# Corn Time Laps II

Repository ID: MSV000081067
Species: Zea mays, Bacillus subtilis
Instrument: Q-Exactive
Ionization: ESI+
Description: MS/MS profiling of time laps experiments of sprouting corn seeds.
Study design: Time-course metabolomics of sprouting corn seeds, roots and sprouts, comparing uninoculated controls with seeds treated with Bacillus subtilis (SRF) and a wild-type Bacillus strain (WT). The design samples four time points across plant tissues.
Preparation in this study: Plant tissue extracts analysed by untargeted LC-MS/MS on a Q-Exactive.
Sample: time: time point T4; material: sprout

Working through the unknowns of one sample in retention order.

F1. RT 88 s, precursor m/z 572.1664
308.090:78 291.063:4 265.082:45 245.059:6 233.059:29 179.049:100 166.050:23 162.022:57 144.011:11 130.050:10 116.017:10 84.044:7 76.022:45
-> Best ion formula, uncertain: C22H30N5O11S+. Likely class: Carboxylic acids and derivatives.
Fragment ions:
265.082 C12H13N2O5+
166.050 C8H8NO3+
162.022 C5H8NO3S+
144.011 C5H6NO2S+
130.050 C5H8NO3+
116.017 C4H6NOS+
84.044 C4H6NO+
76.022 C2H6NS+

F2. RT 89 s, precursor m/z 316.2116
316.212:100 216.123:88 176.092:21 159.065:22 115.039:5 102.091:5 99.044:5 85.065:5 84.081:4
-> Tentatively COC(=O)CCC(=O)OCCN1C(C)(C)CC(O)CC1(C)C (C16H29NO5, [M+H]+).
Ranked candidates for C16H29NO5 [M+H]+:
COC(=O)CCC(=O)OCCN1C(C)(C)CC(O)CC1(C)C (0.66)
C=C(CC(=O)OC)OOCCN1C(C)(C)CC(O)CC1(C)C (0.06)
COC(=O)CCC(=O)OCCN1C(C)(C)CCC(O)C1(C)C (0.03)
not listed (0.25)
Fragment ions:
316.212 C16H30NO5+ (precursor)
216.123 C10H18NO4+ (loss of C6H12O)
176.092 C7H14NO4+ (loss of C9H16O)
159.065 C7H11O4+ (loss of C9H19NO)
115.039 C5H7O3+
102.091 C5H12NO+
99.044 C5H7O2+
85.065 C5H9O+
84.081 C5H10N+

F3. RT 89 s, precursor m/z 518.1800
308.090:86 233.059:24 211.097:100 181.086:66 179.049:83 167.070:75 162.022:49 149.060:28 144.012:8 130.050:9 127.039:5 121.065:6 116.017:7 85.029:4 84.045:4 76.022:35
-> Ion C21H32N3O10S+, likely [M+H]+ of C21H31N3O10S; structure open.
Ranked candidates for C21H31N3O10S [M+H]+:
COc1cc(C(CCO)SCC(NC(=O)CCC(N)C(=O)O)C(=O)NCC(=O)O)cc(OC)c1O (in silico) (0.22)
not listed (0.78)
Fragment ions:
211.097 C11H15O4+
181.086 C10H13O3+
167.070 C9H11O3+
162.022 C5H8NO3S+
149.060 C9H9O2+
144.012 C5H6NO2S+
130.050 C5H8NO3+
127.039 C6H7O3+
121.065 C8H9O+
116.017 C4H6NOS+
85.029 C4H5O2+
84.045 C4H6NO+
76.022 C2H6NS+

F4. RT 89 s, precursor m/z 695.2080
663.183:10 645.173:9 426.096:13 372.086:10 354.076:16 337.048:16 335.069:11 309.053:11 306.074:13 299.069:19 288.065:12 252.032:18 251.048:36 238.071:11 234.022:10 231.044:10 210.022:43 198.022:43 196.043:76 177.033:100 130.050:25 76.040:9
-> Low-mass fragments fit 130.050 C5H8NO3+, 76.040 C2H6NO2+.

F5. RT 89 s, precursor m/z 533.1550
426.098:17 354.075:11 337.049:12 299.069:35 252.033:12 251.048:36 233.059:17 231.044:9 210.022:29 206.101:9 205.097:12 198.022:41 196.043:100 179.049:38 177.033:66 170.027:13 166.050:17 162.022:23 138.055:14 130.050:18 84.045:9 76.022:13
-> Ion C20H29N4O11S+, likely [M+H]+ of C20H28N4O11S; structure open.
Fragment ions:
426.098 C17H20N3O8S+ (loss of C3H9NO3)
354.075 C14H16N3O6S+ (loss of C6H13NO5)
337.049 C14H13N2O6S+ (loss of C6H16N2O5)
299.069 C12H15N2O5S+
252.033 C11H10NO4S+
210.022 C9H8NO3S+
205.097 C11H13N2O2+
198.022 C8H8NO3S+
196.043 C9H10NO2S+
170.027 C7H8NO2S+
166.050 C8H8NO3+
162.022 C5H8NO3S+
138.055 C7H8NO2+
130.050 C5H8NO3+
84.045 C4H6NO+
76.022 C2H6NS+

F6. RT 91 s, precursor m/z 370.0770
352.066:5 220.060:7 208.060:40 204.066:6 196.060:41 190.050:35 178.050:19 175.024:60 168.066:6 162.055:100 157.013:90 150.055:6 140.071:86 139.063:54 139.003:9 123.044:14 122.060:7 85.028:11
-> The ion is C15H16NO10+. A better scan would help confirm this.
Fragment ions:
352.066 C15H14NO9+ (loss of H2O)
220.060 C11H10NO4+ (loss of C4H6O6)
208.060 C10H10NO4+ (loss of C5H6O6)
204.066 C11H10NO3+ (loss of C4H6O7)
196.060 C9H10NO4+ (loss of C6H6O6)
190.050 C10H8NO3+ (loss of C5H8O7)
178.050 C9H8NO3+ (loss of C6H8O7)
175.024 C6H7O6+ (loss of C9H9NO4)
168.066 C8H10NO3+
162.055 C9H8NO2+
157.013 C6H5O5+
150.055 C8H8NO2+
140.071 C7H10NO2+
139.063 C7H9NO2+•
123.044 C7H7O2+
122.060 C7H8NO+
85.028 C4H5O2+

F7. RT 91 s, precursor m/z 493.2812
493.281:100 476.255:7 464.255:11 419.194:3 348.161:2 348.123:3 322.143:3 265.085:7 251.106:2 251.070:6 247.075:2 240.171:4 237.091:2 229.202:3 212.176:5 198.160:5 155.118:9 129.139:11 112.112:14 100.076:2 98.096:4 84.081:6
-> Tentatively O=C1C2c3cc(ccc3OC2c2ccc(O)cc2)C2CC(O)=NCCCN1CCCCNCCCN2 or a related isomer (C28H36N4O4, [M+H]+). Likely class: 2-arylbenzofuran flavonoids.
Ranked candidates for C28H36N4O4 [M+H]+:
O=C1C2c3cc(ccc3OC2c2ccc(O)cc2)C2CC(O)=NCCCN1CCCCNCCCN2 (0.42)
O=C1CC2NCCCNCCCCN(CCCN1)C(=O)C1c3c(cccc32)OC1c1ccc(O)cc1 (0.13)
O=C1CC2NCCCNCCCCN(CCCN1)C(=O)C=Cc1ccc(O)c(c1)Oc1ccc2cc1 (0.06)
not listed (0.39)
Fragment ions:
493.281 C28H37N4O4+ (precursor)
476.255 C28H34N3O4+ (loss of NH3)
464.255 C27H34N3O4+ (loss of CH3N)
348.161 C22H22NO3+ (loss of C6H15N3O)
348.123 C21H18NO4+ (loss of C7H19N3)
322.143 C20H20NO3+ (loss of C8H17N3O)
265.085 C17H13O3+
251.106 C17H15O2+
251.070 C16H11O3+
247.075 C17H11O2+
240.171 C12H22N3O2+
237.091 C16H13O2+
229.202 C11H25N4O+
212.176 C11H22N3O+
198.160 C10H20N3O+
155.118 C8H15N2O+
129.139 C7H17N2+
112.112 C7H14N+
100.076 C5H10NO+
98.096 C6H12N+
84.081 C5H10N+

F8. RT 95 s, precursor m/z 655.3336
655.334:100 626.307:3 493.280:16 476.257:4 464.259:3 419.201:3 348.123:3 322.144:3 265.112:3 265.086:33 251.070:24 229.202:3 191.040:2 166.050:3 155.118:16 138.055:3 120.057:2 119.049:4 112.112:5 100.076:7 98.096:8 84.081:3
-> Ion C34H47N4O9+, likely [M+H]+ of C34H46N4O9; structure open. A better scan would help confirm this.
Fragment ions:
655.334 C34H47N4O9+ (precursor)
626.307 C33H44N3O9+ (loss of CH3N)
419.201 C18H31N2O9+
348.123 C21H18NO4+
322.144 C20H20NO3+
265.086 C17H13O3+
251.070 C16H11O3+
229.202 C11H25N4O+
166.050 C8H8NO3+
155.118 C8H15N2O+
138.055 C7H8NO2+
119.049 C8H7O+
112.112 C7H14N+
100.076 C5H10NO+
98.096 C6H12N+
84.081 C5H10N+
